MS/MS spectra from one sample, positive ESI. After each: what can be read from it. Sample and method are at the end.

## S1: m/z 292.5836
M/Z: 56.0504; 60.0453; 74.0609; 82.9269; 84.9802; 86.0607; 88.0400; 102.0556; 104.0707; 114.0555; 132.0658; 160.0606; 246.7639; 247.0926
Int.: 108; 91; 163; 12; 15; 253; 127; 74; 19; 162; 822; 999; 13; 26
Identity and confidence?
By mass alone: 88.0400 C3H6NO2+, 86.0607 C4H8NO+, 74.0609 C3H8NO+, 60.0453 C2H6NO+. Retention 67 s.

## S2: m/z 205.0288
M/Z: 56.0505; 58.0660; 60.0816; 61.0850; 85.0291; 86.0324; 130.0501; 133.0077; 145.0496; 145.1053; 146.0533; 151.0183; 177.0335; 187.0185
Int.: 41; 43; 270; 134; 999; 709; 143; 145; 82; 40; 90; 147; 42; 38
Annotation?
By mass alone: 130.0501 C5H8NO3+, 85.0291 C4H5O2+. Commonly read as 85.0291 (the acylcarnitine marker), though other structures fit. Retention 73 s.

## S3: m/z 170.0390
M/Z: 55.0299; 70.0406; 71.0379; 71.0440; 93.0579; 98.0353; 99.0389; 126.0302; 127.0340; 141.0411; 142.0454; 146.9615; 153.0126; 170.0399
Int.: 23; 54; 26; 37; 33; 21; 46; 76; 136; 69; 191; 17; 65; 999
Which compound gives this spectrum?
The ion is C5H5N4O3+. What was isolated is the M+1 isotope of that ion. Retention 72 s.

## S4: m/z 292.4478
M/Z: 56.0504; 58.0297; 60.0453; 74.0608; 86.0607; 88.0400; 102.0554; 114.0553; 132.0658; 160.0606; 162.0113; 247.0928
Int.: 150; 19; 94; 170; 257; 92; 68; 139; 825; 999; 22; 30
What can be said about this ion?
By mass alone: 88.0400 C3H6NO2+, 86.0607 C4H8NO+, 74.0608 C3H8NO+, 60.0453 C2H6NO+, 56.0504 C3H6N+. Retention 68 s.

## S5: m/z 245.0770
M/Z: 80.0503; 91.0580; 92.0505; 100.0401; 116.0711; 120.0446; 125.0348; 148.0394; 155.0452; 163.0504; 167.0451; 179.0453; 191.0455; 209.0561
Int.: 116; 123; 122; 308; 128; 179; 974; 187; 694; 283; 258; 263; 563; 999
ann: C5H6N+ loss of C4H7NO6; -; C6H6N+ loss of C3H7NO6; C4H6NO2+ loss of C5H7NO4; C5H10NO2+ loss of C4H3NO4; C7H6NO+ loss of C2H7NO5; C5H5N2O2+ loss of C4H8O4; C8H6NO2+ loss of CH7NO4; C6H7N2O3+ loss of C3H6O3; C8H7N2O2+ loss of CH6O4; C7H7N2O3+ loss of C2H6O3; C8H7N2O3+ loss of CH6O3; C9H7N2O3+ loss of 3 H2O; C9H9N2O4+ loss of 2 H2O
Annotation?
Likely Pseudouridine, O=c1[nH]cc(C2OC(CO)C(O)C2O)c(=O)[nH]1 (C9H12N2O6, [M+H]+). Confidence 0.85. Retention 71 s.
Chance of each structure for C9H12N2O6 [M+H]+: Pseudouridine, O=c1[nH]cc(C2OC(CO)C(O)C2O)c(=O)[nH]1 (85%); other (15%)

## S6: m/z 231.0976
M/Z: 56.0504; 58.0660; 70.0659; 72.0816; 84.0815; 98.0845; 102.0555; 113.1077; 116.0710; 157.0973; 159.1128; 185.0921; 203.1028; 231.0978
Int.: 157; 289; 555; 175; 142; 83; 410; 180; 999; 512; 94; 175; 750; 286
ann: C3H6N+ loss of C6H9NO5; C3H8N+ loss of C6H7NO5; C4H8N+ loss of C5H7NO5; C4H10N+ loss of C5H5NO5; C5H10N+ loss of C4H5NO5; -; C4H8NO2+ loss of C5H7NO3; C6H13N2+ loss of C3H2O5; C5H10NO2+ loss of C4H5NO3; C7H13N2O2+ loss of C2H2O3; C7H15N2O2+ loss of C2O3; C8H13N2O3+ loss of CH2O2; C8H15N2O4+ loss of CO; C9H15N2O5+ precursor
What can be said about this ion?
C9H15N2O5+; most likely C9H14N2O5 as [M+H]+. No structure assigned. Likely class: Carboxylic acids and derivatives. Confidence 0.85. Retention 68 s.

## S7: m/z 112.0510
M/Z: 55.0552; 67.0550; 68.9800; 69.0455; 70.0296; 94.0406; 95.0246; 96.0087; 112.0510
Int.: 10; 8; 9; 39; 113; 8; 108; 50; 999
ann: -; -; -; C3H5N2+ loss of HNCO; C3H4NO+ loss of CH2N2; C4H4N3+ loss of H2O; C4H3N2O+ loss of NH3; -; C4H6N3O+ precursor
Best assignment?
Likely Cytosine, N=c1ccnc(O)[nH]1 (C4H5N3O, [M+H]+). Likely class: Diazines. Confidence 0.72. Retention 70 s.
Chance of each structure for C4H5N3O [M+H]+: Cytosine, N=c1ccnc(O)[nH]1 (72%); Isocytosine, Nc1nc(=O)cc[nH]1 (4%); other (24%)

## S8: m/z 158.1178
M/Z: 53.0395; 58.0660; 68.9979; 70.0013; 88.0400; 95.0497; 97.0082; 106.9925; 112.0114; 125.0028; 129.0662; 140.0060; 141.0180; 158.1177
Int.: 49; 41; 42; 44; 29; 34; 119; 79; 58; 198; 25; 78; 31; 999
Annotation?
Ion formula probably C8H16NO2+. A better scan would help confirm this. Retention 77 s.

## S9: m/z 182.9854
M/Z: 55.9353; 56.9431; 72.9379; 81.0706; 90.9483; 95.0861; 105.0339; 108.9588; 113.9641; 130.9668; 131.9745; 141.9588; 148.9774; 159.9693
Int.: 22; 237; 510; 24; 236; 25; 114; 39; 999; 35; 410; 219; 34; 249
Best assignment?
Likely inorganic or metal-containing ion. A better scan would help confirm this. Confidence 0.78. Retention 79 s.

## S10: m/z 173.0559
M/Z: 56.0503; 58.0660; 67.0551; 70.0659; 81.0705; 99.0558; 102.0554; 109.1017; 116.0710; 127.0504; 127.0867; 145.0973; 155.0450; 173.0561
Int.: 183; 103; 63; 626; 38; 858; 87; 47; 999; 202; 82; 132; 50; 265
ann: C3H6N+ loss of C3H3NO4; C3H8N+ loss of C3HNO4; C5H7+ loss of CH2N2O4; C4H8N+ loss of C2HNO4; -; C4H7N2O+ loss of C2H2O3; C4H8NO2+ loss of C2HNO2; -; -; C5H7N2O2+ loss of CH2O2; -; -; C6H7N2O3+ loss of H2O; C6H9N2O4+ precursor
Which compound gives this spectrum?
The ion is C6H9N2O4+. Confidence 0.99. Retention 66 s.
Chance of each structure for C6H8N2O4 [M+H]+: 2-(4-methyl-2,5-dioxoimidazolidin-1-yl)acetic acid, CC1NC(=O)N(CC(=O)O)C1=O (27%); 2-(2,3-dioxopiperazin-1-yl)acetic acid, O=C(O)CN1CCNC(=O)C1=O (3%); other (70%)

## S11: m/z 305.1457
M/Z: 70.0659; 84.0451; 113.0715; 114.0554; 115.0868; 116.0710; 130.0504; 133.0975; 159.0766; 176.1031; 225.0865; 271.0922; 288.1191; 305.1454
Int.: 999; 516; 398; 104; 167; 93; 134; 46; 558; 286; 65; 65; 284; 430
ann: C4H8N+; C4H6NO+; C5H9N2O+ loss of C6H12N2O5; C5H8NO2+ loss of C6H13N3O4; C5H11N2O+ loss of C6H10N2O5; C5H10NO2+ loss of C6H11N3O4; C5H8NO3+ (piece *C(=O)CCC(N)C(=O)O); C5H13N2O2+ loss of C6H8N2O4; C6H11N2O3+ (piece *C(CCCNC(N)=O)C(=O)O); C6H14N3O3+ (piece *NC(CCCNC(N)=O)C(=O)O); -; -; -; C11H21N4O6+ precursor
Best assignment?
Likely gamma-glutamylcitrulline, NC(=O)NCCCC(NC(=O)CCC(N)C(=O)O)C(=O)O (C11H20N4O6, [M+H]+). Likely class: Carboxylic acids and derivatives. Confidence 0.77. Retention 63 s.
Chance of each structure for C11H20N4O6 [M+H]+: gamma-glutamylcitrulline, NC(=O)NCCCC(NC(=O)CCC(N)C(=O)O)C(=O)O (77%); other (23%)

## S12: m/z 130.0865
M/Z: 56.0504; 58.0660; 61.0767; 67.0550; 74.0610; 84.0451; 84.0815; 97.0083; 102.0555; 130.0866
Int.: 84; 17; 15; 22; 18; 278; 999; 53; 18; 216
ann: C3H6N+ loss of C3H6O2; -; -; -; -; C4H6NO+ loss of C2H6O; C5H10N+ loss of CH2O2; -; -; C6H12NO2+ precursor
Annotation?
Tentatively Pipecolic acid, O=C(O)C1CCCCN1 (C6H11NO2, [M+H]+). Likely class: Carboxylic acids and derivatives. Confidence 0.69. Retention 71 s.
Chance of each structure for C6H11NO2 [M+H]+: Pipecolic acid, O=C(O)C1CCCCN1 (69%); other (31%)

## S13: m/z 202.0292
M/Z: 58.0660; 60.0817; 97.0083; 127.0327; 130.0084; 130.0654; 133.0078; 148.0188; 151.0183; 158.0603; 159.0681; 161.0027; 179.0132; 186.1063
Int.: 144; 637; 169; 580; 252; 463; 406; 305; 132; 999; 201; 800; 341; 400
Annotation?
By mass alone: 58.0660 C3H8N+. Retention 74 s.

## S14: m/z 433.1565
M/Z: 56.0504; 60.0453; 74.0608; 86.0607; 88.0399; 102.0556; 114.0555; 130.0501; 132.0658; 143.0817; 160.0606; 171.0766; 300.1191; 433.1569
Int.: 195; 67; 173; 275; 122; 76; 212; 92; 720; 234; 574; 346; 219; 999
ann: C3H6N+; C2H6NO+; C3H8NO+; C4H8NO+; C3H6NO2+; C4H8NO2+; C5H8NO2+; C5H8NO3+; C5H10NO3+; C6H11N2O2+; C6H10NO4+; C7H11N2O3+; -; C16H25N4O10+ precursor
What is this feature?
Ion formula probably C16H25N4O10+. Confidence 0.57. Retention 72 s.

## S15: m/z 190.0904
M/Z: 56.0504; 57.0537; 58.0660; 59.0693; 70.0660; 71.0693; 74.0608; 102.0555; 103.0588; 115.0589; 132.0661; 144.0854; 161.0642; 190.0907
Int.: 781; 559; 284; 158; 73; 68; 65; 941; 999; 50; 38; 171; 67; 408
ann: C3H6N+ loss of C5H10O2S; -; C3H8N+ loss of C5H8O2S; -; C4H8N+ loss of C4H8O2S; -; C3H8NO+ loss of C5H8OS; C4H8NO2+ loss of C4H8S; C5H11S+ loss of C3H5NO2; C6H11S+ loss of C2H5NO2; -; C7H14NS+ loss of CH2O2; C7H13O2S+ loss of CH3N; C8H16NO2S+ precursor
What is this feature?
C8H16NO2S+; most likely C8H15NO2S as [M+H]+. No structure assigned. Confidence 0.89. Retention 63 s.

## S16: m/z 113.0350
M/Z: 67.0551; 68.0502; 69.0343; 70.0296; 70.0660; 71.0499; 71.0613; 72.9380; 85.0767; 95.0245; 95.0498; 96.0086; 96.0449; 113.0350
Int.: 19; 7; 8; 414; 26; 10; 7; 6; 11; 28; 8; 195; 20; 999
ann: -; -; -; C3H4NO+ loss of HNCO; -; -; -; -; -; C4H3N2O+ loss of H2O; -; C4H2NO2+ loss of NH3; -; C4H5N2O2+ precursor
Which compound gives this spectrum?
Likely Uracil, O=c1cc[nH]c(=O)[nH]1 (C4H4N2O2, [M+H]+). Likely class: Diazines. Confidence 0.78. Retention 71 s.
Chance of each structure for C4H4N2O2 [M+H]+: Uracil, O=c1cc[nH]c(=O)[nH]1 (78%); other (22%)

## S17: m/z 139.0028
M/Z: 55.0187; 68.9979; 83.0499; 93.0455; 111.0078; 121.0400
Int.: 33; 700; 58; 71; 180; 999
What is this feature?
Ion formula probably C6H3O4+. Possibly formed in the source. Retention 79 s.

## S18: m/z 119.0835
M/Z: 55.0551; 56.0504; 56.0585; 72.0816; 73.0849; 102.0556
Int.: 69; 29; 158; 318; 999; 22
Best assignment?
By mass alone: 72.0816 C4H10N+, 55.0551 C4H7+. Retention 63 s.

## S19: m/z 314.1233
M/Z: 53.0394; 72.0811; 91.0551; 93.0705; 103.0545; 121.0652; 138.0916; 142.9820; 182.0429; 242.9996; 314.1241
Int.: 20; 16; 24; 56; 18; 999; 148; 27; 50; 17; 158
ann: -; -; -; C7H9+; -; C8H9O+ loss of C6H11NO6; C8H12NO+ loss of C6H8O6; -; -; -; C14H20NO7+ precursor
Annotation?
[M+H]+ of C14H19NO7; a weak lead is Tyramine glucuronide, NCCc1ccc(OC2OC(C(=O)O)C(O)C(O)C2O)cc1 or something close to it. Likely class: Organooxygen compounds. Confidence 0.62. Retention 72 s.
Chance of each structure for C14H19NO7 [M+H]+: Tyramine glucuronide, NCCc1ccc(OC2OC(C(=O)O)C(O)C(O)C2O)cc1 (15%); other (85%)

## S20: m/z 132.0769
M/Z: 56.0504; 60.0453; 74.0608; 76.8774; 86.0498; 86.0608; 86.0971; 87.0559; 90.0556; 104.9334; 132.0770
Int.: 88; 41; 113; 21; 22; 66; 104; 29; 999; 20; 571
ann: C3H6N+ loss of CH4N2O2; C2H6NO+ loss of C2H4N2O; C3H8NO+ loss of CH2N2O; -; -; -; -; -; C3H8NO2+ loss of CH2N2; -; C4H10N3O2+ precursor
What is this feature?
Likely Creatine, CN(CC(=O)O)C(=N)N (C4H9N3O2, [M+H]+). Likely class: Carboxylic acids and derivatives. Confidence 0.88. Retention 64 s.
Chance of each structure for C4H9N3O2 [M+H]+: Creatine, CN(CC(=O)O)C(=N)N (88%); other (12%)

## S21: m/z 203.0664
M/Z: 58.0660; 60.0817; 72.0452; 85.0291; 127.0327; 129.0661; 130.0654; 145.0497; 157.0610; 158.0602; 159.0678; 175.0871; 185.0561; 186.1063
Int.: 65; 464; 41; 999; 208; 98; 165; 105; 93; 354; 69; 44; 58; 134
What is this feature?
Ion formula probably C7H11N2O5+. Retention 75 s.

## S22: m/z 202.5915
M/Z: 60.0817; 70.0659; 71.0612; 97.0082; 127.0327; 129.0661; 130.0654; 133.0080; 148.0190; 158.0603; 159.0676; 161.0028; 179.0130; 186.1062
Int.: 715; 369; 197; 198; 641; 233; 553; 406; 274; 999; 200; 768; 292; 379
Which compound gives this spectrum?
Unknown. Retention 75 s.

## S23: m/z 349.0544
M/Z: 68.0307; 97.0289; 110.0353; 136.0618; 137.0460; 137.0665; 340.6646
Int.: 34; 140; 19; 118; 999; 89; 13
ann: -; C5H5O2+; -; C4H10NO4+; -; -; -
Identity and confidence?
Likely Inosine-5'-monophosphate, O=c1nc[nH]c2c1ncn2C1OC(COP(=O)(O)O)C(O)C1O (C10H13N4O8P, [M+H]+). Likely class: Purine nucleotides. Confidence 0.87. Retention 73 s.
Chance of each structure for C10H13N4O8P [M+H]+: Inosine-5'-monophosphate, O=c1nc[nH]c2c1ncn2C1OC(COP(=O)(O)O)C(O)C1O (87%); other (13%)

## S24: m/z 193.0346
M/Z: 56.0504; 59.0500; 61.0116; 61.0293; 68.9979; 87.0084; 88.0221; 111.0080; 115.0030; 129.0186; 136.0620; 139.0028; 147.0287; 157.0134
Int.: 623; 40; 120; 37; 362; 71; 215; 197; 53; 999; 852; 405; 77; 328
ann: -; C3H7O+ loss of C3H2O6; -; -; C3HO2+ loss of C3H8O5; C3H3O3+ loss of C3H6O4; -; C5H3O3+ loss of CH6O4; C4H3O4+ loss of C2H6O3; C5H5O4+ loss of CH2O2 + H2O; -; -; C5H7O5+ loss of CH2O2; C6H5O5+ loss of 2 H2O
Identity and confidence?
Likely Citric acid, O=C(O)CC(O)(CC(=O)O)C(=O)O (C6H8O7, [M+H]+). Likely class: Carboxylic acids and derivatives. Confidence 0.72. Retention 78 s.
Chance of each structure for C6H8O7 [M+H]+: Citric acid, O=C(O)CC(O)(CC(=O)O)C(=O)O (72%); 2-[(3R)-3,5,5-trihydroxy-2-oxooxolan-3-yl]acetic acid, O=C(O)CC1(O)CC(O)(O)OC1=O (9%); 2-(dioxiran-3-ylmethyl)-2-hydroxybutanedioic acid, O=C(O)CC(O)(CC1OO1)C(=O)O (9%); other (10%)

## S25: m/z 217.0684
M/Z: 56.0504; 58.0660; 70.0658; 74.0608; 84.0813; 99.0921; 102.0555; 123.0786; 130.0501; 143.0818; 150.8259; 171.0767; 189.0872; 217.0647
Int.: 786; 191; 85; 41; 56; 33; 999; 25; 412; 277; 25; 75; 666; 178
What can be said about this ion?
By mass alone: 171.0767 C7H11N2O3+, 143.0818 C6H11N2O2+, 70.0658 C4H8N+. Retention 65 s.

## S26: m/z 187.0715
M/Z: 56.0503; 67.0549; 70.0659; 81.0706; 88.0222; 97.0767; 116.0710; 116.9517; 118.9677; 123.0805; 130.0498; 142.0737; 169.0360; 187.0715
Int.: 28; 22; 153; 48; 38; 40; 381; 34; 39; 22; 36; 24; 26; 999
ann: C3H6N+ loss of C4H5NO4; C5H7+ loss of C2H4N2O4; C4H8N+ loss of C3H3NO4; C6H9+ loss of CH2N2O4; -; C5H9N2+ loss of C2H2O4; C5H10NO2+ loss of C2HNO2; -; -; -; C5H8NO3+ loss of C2H3NO; -; -; C7H11N2O4+ precursor
Best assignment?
C7H11N2O4+; most likely C7H10N2O4 as [M+H]+. No structure assigned. Likely class: Carboxylic acids and derivatives. A better scan would help confirm this. Confidence 0.86. Retention 74 s.
Chance of each structure for C7H10N2O4 [M+H]+: 2-(4-methyl-2,3-dioxopiperazin-1-yl)acetic acid, CN1CCN(CC(=O)O)C(=O)C1=O (19%); 2-(4-methyl-2,5-dioxopiperazin-1-yl)acetic acid, CN1CC(=O)N(CC(=O)O)CC1=O (4%); other (77%)

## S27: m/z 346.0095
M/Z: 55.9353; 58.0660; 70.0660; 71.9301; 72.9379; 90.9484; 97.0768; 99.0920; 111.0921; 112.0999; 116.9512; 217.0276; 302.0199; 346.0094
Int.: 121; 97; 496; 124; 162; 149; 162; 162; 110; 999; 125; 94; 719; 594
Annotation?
Reads as iron adduct ion (FeC10H14N2O8+). Confidence 0.67. Retention 71 s.

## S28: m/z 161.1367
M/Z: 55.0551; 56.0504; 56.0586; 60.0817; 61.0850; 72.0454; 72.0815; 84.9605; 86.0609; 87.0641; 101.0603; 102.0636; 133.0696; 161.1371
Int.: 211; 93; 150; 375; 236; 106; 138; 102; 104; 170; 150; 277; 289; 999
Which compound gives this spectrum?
The ion is C8H18NO2+. What was isolated is the M+1 isotope of that ion. Retention 70 s.

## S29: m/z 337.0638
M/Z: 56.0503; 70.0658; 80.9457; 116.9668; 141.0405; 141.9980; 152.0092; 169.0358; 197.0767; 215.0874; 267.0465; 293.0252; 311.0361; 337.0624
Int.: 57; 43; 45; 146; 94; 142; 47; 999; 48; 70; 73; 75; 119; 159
ann: -; -; -; -; -; -; -; C5H5N4O3+ loss of C5H4N4O3; -; -; -; -; -; C10H9N8O6+ precursor
Identity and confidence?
Ion formula probably C10H9N8O6+. Confidence 0.73. Retention 73 s.

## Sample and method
Source: Mus musculus domesticus
Mass spectrometer: Q Exactive
Sample: material: serum
Title: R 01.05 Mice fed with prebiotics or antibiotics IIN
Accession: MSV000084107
